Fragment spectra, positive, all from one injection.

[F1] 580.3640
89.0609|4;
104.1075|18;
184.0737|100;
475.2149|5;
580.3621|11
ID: Tentative composition C28H55NO9P+. Confidence 0.56. Retention 17.5 min.
Peak formulas, by exact mass: 104.1075: C5H14NO+ | 184.0737: C5H15NO4P+ | 580.3621: C28H55NO9P+ (precursor)

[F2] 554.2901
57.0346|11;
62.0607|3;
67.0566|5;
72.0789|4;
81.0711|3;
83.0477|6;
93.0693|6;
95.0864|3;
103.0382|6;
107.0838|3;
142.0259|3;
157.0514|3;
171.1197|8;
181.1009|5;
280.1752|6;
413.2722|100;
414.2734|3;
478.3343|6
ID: Precursor loses C2H8NO4P to 413.2722. No confident formula. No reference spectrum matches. Retention 17.2 min.

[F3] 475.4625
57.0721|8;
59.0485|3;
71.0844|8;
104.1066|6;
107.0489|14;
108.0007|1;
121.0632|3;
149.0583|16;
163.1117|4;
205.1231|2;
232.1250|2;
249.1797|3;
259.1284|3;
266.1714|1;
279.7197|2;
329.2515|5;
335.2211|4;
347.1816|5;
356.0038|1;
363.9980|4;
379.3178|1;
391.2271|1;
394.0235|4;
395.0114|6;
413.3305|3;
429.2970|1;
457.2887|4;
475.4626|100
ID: Ion formula C29H60N2NaO+; adduct and structure open. Another ion of the same compound would help confirm this. Retention 16.2 min.

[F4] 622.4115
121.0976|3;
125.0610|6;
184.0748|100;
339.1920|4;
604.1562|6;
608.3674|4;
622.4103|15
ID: Probably PC 23:1;O, C31H60NO9P, as [M+H]+. Confidence 0.71. Retention 17.8 min.
Peak formulas, by exact mass: 125.0610: C7H9O2+ | 622.4103: C31H61NO9P+ (precursor)

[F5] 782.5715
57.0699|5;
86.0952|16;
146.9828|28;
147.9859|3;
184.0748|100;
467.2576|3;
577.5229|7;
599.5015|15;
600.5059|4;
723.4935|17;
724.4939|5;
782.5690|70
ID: Tentative composition C42H82NNaO8P+. Confidence 0.64. Retention 16.9 min.
Peak formulas, by exact mass: 57.0699: C4H9+ | 146.9828: C2H5NaO4P+ | 723.4935: C39H73NaO8P+ | 782.5690: C42H82NNaO8P+ (precursor)

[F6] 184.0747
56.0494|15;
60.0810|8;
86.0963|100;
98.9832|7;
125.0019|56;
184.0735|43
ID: Likely Phosphocholine, C[N+](C)(C)CCOP(=O)([O-])O (C5H15NO4P, [M]+). Confidence 0.75. Retention 17.0 min.
Peak formulas, by exact mass: 56.0494: C3H6N+ | 60.0810: C3H10N+ protonated trimethylamine | 86.0963: C5H12N+ | 98.9832: H4O4P+ | 184.0735: C5H15NO4P+ (precursor)
Possible structures for C5H14NO4P [M]+ (probability): Phosphocholine, C[N+](C)(C)CCOP(=O)([O-])O, p=0.75 | not listed, p=0.25

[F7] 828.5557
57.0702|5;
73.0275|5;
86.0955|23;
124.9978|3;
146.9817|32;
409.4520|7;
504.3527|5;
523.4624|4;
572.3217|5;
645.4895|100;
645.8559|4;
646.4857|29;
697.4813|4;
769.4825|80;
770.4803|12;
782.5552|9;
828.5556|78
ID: Ion C46H80NNaO8P+, likely [M+Na]+ of C46H80NO8P; structure open. Confidence 0.85. Retention 17.3 min.
Peak formulas, by exact mass: 57.0702: C4H9+ | 73.0275: C3H5O2+ | 86.0955: C5H12N+ | 146.9817: C2H5NaO4P+ | 769.4825: C43H71NaO8P+ | 770.4803: C42H70NNaO8P+ | 828.5556: C46H80NNaO8P+ (precursor)

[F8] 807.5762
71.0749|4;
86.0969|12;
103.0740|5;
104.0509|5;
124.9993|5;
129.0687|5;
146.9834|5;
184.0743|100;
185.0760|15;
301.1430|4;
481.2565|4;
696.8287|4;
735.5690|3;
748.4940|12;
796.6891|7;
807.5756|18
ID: No confident formula. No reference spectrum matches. Retention 16.1 min.

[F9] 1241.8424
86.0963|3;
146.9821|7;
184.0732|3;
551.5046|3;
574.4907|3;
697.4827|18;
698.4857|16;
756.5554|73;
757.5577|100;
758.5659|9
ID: Tentative composition C62H111N11NaO13+. The selected precursor is its M+1 isotope peak. Confidence 0.67. Retention 17.1 min.

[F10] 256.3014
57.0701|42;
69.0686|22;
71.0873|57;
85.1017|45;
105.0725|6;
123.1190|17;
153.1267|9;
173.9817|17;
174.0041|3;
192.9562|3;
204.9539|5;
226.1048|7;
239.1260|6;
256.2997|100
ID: Ion formula C17H38N+; adduct and structure open. This scan alone may not settle the call. Confidence 0.96. Retention 16.3 min.
Peak formulas, by exact mass: 57.0701: C4H9+ | 71.0873: C5H11+ | 85.1017: C6H13+ | 256.2997: C17H38N+ (precursor)

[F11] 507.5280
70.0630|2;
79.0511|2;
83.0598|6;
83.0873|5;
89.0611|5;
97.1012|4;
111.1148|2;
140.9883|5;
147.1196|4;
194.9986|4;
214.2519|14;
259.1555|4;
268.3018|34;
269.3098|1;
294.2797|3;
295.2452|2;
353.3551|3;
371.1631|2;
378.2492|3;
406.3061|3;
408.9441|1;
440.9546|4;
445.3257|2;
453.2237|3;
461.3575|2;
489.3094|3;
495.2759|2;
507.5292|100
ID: Tentative formulas, best first: C33H67N2O+ (45% of fragment height). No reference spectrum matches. Retention 16.6 min.

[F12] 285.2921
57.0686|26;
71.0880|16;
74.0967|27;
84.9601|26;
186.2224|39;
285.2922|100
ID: Tentative composition C17H37N2O+. This scan alone may not settle the call. Retention 17.5 min.

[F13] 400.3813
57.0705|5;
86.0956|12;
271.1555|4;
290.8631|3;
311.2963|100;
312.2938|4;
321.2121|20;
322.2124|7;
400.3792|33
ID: Tentative formulas, best first: C24H50NO3+ (37% of fragment height). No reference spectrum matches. Retention 16.7 min.

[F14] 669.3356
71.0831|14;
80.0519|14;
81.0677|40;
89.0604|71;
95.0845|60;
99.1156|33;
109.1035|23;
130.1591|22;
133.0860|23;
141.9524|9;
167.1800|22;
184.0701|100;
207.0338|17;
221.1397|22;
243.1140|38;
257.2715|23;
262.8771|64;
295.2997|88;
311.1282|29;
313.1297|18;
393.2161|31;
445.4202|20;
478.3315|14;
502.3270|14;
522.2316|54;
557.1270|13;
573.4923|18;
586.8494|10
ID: No confident formula. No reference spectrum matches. Retention 17.3 min.

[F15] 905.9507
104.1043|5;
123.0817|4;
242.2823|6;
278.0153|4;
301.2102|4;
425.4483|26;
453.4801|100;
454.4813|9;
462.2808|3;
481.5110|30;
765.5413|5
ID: Tentatively 1-dodecyl-3-hexadecylurea, CCCCCCCCCCCCCCCCNC(=O)NCCCCCCCCCCCC or a related isomer (C29H60N2O, [2M+H]+). Another ion of the same compound would help confirm this. Confidence 0.63. Retention 16.2 min.
Peak formulas, by exact mass: 123.0817: C8H11O+ | 425.4483: C27H57N2O+ | 453.4801: C29H61N2O+ | 481.5110: C31H65N2O+

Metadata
Source: Mus musculus
MS platform: 6545 Q-TOF LC/MS
This injection: latitude and longitude as deposited: 40.00 N, 83.02 W; material: bronchoalveolar lavage fluid; treatment: LPS ARDS plus IL10 engineered EVs; extract: chloroform-methanol-water (1:3:1); health: ARDS model
Study: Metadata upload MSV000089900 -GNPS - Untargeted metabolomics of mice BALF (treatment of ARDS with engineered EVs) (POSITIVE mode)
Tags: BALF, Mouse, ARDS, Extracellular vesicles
